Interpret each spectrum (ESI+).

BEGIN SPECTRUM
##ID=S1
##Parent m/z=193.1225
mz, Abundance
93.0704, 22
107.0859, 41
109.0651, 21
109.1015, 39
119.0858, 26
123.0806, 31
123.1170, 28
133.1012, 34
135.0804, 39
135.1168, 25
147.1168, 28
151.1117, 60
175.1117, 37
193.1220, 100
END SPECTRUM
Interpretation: Neutral losses: H2O to 175.1117, C2H2O to 151.1117, CH2O2 to 147.1168. Fragments with one fitting formula: 135.1168 C10H15+, 123.1170 C9H15+, 119.0858 C9H11+, 109.1015 C8H13+, 107.0859 C8H11+, 93.0704 C7H9+. RT = 12.6 min

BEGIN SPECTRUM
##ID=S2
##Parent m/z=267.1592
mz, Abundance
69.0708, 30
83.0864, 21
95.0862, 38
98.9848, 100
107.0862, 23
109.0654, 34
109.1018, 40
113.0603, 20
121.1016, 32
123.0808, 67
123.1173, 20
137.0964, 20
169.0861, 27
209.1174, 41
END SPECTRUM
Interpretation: The ion is C15H23O4+. RT = 12.5 min

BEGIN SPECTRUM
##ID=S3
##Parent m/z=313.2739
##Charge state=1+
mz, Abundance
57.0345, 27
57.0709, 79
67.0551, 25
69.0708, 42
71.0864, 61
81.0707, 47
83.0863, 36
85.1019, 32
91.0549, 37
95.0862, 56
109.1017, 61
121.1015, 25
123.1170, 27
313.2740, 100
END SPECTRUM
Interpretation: Likely the lipid MG 16:0 (C19H38O4, [M+H-H2O]+). RT = 12.5 min

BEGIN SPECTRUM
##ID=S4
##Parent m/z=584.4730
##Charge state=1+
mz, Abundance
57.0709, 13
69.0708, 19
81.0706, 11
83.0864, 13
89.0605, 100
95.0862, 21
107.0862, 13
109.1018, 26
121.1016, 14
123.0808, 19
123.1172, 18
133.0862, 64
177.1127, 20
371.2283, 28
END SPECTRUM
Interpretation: Tentative composition C30H66NO9+. A better scan would help confirm this. RT = 12.6 min.
Chance of each structure for C30H62O9 [M+NH4]+: 0.32 CCCCCCCCCCCCCCOCCOCCOCCOCCOCCOCCOCCOCCO; 0.68 other

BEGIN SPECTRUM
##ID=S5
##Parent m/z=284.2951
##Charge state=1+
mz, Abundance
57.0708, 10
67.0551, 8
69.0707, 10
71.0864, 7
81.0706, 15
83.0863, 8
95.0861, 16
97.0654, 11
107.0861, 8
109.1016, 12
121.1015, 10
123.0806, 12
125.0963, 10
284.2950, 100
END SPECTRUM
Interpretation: Tentative composition C18H38NO+. RT = 12.6 min

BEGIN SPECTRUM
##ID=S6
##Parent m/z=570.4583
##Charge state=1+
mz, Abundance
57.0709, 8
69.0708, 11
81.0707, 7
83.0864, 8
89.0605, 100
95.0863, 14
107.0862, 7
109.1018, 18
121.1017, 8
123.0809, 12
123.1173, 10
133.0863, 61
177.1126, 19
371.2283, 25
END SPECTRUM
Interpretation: Fragments with one fitting formula: 123.1173 C9H15+, 109.1018 C8H13+, 95.0863 C7H11+, 89.0605 C4H9O2+, 83.0864 C6H11+, 81.0707 C6H9+, 69.0708 C5H9+, 57.0709 C4H9+. RT = 12.5 min

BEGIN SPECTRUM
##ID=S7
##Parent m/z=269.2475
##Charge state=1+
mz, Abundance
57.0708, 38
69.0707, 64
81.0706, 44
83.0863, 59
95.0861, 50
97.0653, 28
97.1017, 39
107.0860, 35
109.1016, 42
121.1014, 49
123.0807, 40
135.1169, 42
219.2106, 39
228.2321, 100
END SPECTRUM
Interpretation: C17H33O2+; most likely C17H32O2 as [M+H]+. No structure assigned. Class: Fatty Acyls. RT = 12.4 min

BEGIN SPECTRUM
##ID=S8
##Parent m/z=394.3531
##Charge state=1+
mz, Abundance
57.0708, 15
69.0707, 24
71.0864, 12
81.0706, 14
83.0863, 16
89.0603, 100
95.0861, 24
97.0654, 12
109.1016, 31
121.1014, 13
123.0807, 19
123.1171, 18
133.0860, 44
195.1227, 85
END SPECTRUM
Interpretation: C21H48NO5+; most likely C21H44O5 as [M+NH4]+. No structure assigned. Class: Organooxygen compounds. A better scan would help confirm this. RT = 12.6 min.
Chance of each structure for C21H44O5 [M+NH4]+: 0.10 2-[2-[2-(2-tridecoxyethoxy)ethoxy]ethoxy]ethanol, CCCCCCCCCCCCCOCCOCCOCCOCCO; 0.05 2-[2-[2-(2-tridecan-7-yloxyethoxy)ethoxy]ethoxy]ethanol, CCCCCCC(CCCCCC)OCCOCCOCCOCCO; 0.04 CCCCCCCCCCCC(C)OCCOCCOCCOCCO (in silico); 0.81 other

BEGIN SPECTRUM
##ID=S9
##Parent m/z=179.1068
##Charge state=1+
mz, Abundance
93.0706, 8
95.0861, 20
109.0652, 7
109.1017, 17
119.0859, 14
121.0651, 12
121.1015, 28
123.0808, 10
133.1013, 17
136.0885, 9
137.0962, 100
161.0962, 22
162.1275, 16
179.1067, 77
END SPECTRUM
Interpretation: C11H15O2+; most likely C11H14O2 as [M+H]+. No structure assigned. Class: Organooxygen compounds. RT = 12.5 min.
Chance of each structure for C11H14O2 [M+H]+: 0.16 3-acetyl-2,4,4-trimethylcyclohexa-2,5-dien-1-one, CC(=O)C1=C(C)C(=O)C=CC1(C)C; 0.10 2,6-dimethyl-6-(2-oxopropyl)cyclohexa-2,4-dien-1-one, CC(=O)CC1(C)C=CC=C(C)C1=O; 0.07 5-acetyl-4,6,6-trimethylcyclohexa-2,4-dien-1-one, CC(=O)C1=C(C)C=CC(=O)C1(C)C; 0.67 other

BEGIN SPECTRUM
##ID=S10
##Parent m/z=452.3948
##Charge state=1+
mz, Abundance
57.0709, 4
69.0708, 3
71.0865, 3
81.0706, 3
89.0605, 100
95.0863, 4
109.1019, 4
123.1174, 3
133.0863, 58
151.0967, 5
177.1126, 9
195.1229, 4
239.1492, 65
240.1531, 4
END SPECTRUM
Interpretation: [M+NH4]+ of C24H50O6; probably CCCCCCCCCCCCCCOCCOCCOCCOCCOCCO or a near isomer. Class: Organooxygen compounds. RT = 12.5 min.
Chance of each structure for C24H50O6 [M+NH4]+: 0.73 CCCCCCCCCCCCCCOCCOCCOCCOCCOCCO; 0.27 other

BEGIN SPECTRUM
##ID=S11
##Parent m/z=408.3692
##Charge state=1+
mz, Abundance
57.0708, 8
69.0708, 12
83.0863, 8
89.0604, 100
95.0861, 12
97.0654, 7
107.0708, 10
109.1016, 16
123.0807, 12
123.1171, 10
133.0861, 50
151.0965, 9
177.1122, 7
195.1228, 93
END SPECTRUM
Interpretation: [M+NH4]+ of C22H46O5; a weak lead is 2-[2-[2-(2-tetradecoxyethoxy)ethoxy]ethoxy]ethanol, CCCCCCCCCCCCCCOCCOCCOCCOCCO or something close to it. Class: Organooxygen compounds. RT = 12.5 min.
Chance of each structure for C22H46O5 [M+NH4]+: 0.59 2-[2-[2-(2-tetradecoxyethoxy)ethoxy]ethoxy]ethanol, CCCCCCCCCCCCCCOCCOCCOCCOCCO; 0.41 other

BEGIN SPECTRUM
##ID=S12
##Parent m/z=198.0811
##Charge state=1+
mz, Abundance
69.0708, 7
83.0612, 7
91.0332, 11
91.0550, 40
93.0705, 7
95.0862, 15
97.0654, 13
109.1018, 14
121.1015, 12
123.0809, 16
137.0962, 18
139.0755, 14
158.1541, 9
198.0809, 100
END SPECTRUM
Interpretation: Tentative composition C7H12N5S+. This spectrum alone may not be enough to confirm it. RT = 12.5 min.
Chance of each structure for C7H11N5S [M+H]+: 0.25 2-N-cyclopropyl-6-methylsulfanyl-1,3,5-triazine-2,4-diamine, CSc1nc(N)nc(NC2CC2)n1; 0.04 6-methylsulfanyl-2-N-prop-2-enyl-1,3,5-triazine-2,4-diamine, C=CCNc1nc(N)nc(SC)n1; 0.71 other

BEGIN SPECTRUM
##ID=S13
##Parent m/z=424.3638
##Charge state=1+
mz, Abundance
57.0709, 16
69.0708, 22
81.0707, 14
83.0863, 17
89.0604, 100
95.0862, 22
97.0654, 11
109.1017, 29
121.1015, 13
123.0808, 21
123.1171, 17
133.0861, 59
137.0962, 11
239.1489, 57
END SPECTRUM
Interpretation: [M+NH4]+ of C22H46O6; probably Laureth-5, CCCCCCCCCCCCOCCOCCOCCOCCOCCO or a near isomer. Class: Organooxygen compounds. RT = 12.5 min.
Chance of each structure for C22H46O6 [M+NH4]+: 0.18 Laureth-5, CCCCCCCCCCCCOCCOCCOCCOCCOCCO; 0.08 CCCCCCCCCCC(C)OCCOCCOCCOCCOCCO; 0.05 CCCCCCCCCC(CC)OCCOCCOCCOCCOCCO; 0.69 other

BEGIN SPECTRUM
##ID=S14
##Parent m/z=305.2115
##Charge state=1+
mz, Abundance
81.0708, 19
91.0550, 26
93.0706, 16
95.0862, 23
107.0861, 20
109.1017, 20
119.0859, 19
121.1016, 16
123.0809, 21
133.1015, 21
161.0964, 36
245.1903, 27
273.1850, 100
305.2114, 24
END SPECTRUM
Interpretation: The ion is C19H29O3+. RT = 12.5 min.
Chance of each structure for C19H28O3 [M+H]+: 0.20 CCC=CC=C1C(=O)C=CC1CCCCCCCC(=O)OC; 0.80 other

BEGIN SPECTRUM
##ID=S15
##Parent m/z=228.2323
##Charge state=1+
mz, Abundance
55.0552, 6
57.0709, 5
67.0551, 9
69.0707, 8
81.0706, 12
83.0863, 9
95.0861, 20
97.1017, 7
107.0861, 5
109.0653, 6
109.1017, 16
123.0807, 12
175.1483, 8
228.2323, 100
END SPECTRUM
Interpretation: Tentative composition C14H30NO+. A better scan would help confirm this. RT = 12.4 min

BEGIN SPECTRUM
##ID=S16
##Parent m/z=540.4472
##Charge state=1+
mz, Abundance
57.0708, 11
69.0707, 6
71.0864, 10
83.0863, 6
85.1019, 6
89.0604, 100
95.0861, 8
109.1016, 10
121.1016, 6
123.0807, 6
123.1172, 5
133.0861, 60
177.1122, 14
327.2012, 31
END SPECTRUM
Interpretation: [M+NH4]+ of C28H58O8; a weak lead is CCCCCCCCCCCCCCOCCOCCOCCOCCOCCOCCOCCO or something close to it. Class: Organooxygen compounds. RT = 12.4 min.
Chance of each structure for C28H58O8 [M+NH4]+: 0.57 CCCCCCCCCCCCCCOCCOCCOCCOCCOCCOCCOCCO; 0.43 other

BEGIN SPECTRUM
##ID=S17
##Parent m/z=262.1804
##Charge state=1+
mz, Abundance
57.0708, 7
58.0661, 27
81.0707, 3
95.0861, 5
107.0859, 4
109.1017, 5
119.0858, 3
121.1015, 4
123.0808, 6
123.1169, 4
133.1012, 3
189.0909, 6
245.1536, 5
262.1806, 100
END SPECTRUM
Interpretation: C16H24NO2+; most likely C16H23NO2 as [M+H]+. No structure assigned. A better scan would help confirm this. RT = 12.6 min

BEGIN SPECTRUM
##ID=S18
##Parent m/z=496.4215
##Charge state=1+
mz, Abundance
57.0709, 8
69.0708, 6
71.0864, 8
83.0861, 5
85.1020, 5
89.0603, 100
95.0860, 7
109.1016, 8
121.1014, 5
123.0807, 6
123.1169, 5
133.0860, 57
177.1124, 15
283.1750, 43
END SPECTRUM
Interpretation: C26H58NO7+; most likely C26H54O7 as [M+NH4]+. No structure assigned. RT = 12.6 min.
Chance of each structure for C26H54O7 [M+NH4]+: 0.30 3,6,9,12,15,18-Hexaoxadotriacontan-1-ol, CCCCCCCCCCCCCCOCCOCCOCCOCCOCCOCCO; 0.07 CCCCCCCCCCCCC(C)OCCOCCOCCOCCOCCOCCO (in silico); 0.63 other

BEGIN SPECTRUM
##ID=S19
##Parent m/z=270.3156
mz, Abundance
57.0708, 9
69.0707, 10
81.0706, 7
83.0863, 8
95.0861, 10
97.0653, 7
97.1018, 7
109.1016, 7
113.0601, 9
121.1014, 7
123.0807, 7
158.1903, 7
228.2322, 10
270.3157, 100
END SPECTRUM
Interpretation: Fragments with one fitting formula: 69.0707 C5H9+, 57.0708 C4H9+. RT = 12.4 min

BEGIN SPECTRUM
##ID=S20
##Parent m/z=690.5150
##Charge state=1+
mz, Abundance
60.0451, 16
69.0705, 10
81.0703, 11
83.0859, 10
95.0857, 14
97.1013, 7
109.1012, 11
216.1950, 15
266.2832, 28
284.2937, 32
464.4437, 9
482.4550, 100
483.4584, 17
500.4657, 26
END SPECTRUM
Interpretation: Fragments with one fitting formula: 109.1012 C8H13+, 97.1013 C7H13+, 95.0857 C7H11+, 83.0859 C6H11+, 81.0703 C6H9+, 69.0705 C5H9+, 60.0451 C2H6NO+. RT = 12.5 min

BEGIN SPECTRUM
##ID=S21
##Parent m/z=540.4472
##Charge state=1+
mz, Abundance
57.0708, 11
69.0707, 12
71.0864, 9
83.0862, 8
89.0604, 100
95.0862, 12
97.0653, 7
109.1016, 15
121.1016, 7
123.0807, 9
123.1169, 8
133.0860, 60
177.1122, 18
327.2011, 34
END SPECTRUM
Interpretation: Tentative composition C28H62NO8+. A better scan would help confirm this. RT = 12.6 min.
Chance of each structure for C28H58O8 [M+NH4]+: 0.24 CCCCCCCCCCCCCCOCCOCCOCCOCCOCCOCCOCCO; 0.76 other

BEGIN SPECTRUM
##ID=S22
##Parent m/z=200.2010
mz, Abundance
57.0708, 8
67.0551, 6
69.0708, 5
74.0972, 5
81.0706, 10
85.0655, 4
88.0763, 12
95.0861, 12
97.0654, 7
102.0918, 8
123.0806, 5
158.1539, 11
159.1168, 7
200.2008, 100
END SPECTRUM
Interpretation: C12H26NO+; most likely C12H25NO as [M+H]+. No structure assigned. RT = 12.6 min

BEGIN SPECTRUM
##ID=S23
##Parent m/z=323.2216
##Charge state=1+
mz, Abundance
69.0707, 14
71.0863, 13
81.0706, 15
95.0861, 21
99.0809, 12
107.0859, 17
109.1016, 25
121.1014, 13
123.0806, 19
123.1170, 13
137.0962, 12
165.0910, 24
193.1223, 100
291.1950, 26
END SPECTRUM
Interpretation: C19H31O4+; most likely C19H30O4 as [M+H]+. No structure assigned. RT = 12.6 min

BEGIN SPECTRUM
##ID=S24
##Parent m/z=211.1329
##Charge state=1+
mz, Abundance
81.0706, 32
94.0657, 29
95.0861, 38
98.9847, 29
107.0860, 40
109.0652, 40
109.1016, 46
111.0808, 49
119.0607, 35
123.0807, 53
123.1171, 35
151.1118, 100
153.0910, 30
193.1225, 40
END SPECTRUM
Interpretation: C12H19O3+; most likely C12H18O3 as [M+H]+. No structure assigned. RT = 12.6 min

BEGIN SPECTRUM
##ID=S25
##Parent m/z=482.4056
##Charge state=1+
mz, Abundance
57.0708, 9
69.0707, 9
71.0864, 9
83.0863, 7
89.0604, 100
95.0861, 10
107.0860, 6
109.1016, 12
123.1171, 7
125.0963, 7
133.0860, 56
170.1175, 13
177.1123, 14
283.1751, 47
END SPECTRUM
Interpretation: C25H56NO7+; most likely C25H52O7 as [M+NH4]+. No structure assigned. RT = 12.4 min.
Chance of each structure for C25H52O7 [M+NH4]+: 0.13 CCCCCCCCCCCCCOCCOCCOCCOCCOCCOCCO; 0.07 CCCCCCCCCCCC(C)OCCOCCOCCOCCOCCOCCO (in silico); 0.80 other

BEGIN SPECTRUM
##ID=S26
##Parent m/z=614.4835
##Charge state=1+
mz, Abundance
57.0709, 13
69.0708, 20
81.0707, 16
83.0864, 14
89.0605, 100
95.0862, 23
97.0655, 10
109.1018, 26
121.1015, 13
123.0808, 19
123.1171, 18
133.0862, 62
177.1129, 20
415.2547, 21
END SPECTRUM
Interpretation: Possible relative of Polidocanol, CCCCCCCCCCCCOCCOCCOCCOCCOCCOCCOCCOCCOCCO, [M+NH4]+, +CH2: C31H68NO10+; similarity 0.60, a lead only. Fragments with one fitting formula: 123.1171 C9H15+, 109.1018 C8H13+, 95.0862 C7H11+, 89.0605 C4H9O2+, 83.0864 C6H11+, 81.0707 C6H9+, 69.0708 C5H9+, 57.0709 C4H9+. RT = 12.6 min

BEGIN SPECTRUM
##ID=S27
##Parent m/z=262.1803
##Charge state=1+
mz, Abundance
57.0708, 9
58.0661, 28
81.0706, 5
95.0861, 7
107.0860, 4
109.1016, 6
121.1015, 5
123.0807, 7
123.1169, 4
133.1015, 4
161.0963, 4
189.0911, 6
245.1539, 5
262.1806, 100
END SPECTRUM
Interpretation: Tentative composition C16H24NO2+. A better scan would help confirm this. RT = 12.4 min

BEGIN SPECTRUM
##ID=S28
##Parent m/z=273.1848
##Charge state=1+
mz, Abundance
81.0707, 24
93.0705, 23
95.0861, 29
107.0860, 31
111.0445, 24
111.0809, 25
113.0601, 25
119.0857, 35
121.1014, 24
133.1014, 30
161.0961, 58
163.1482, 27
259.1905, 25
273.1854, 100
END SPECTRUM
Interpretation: Tentative composition C18H25O2+. This ion alone may not settle the call. RT = 12.4 min

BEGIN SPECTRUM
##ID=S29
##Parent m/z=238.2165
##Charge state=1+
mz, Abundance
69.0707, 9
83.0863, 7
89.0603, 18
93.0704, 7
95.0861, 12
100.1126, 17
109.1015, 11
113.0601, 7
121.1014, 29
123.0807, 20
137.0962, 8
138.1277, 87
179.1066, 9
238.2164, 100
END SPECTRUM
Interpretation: Ranked ion formulas (unconfirmed): C15H28NO+ (score 0.36, explains 75%). Fragments with one fitting formula: 138.1277 C9H16N+, 109.1015 C8H13+, 100.1126 C6H14N+, 95.0861 C7H11+, 93.0704 C7H9+, 83.0863 C6H11+, 69.0707 C5H9+. RT = 12.5 min

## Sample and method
Listed for the study as a whole: Synechococcus, environmental samples
Acquired on: Q Exactive
Sample metadata: method: Pos mode, MS2
Project: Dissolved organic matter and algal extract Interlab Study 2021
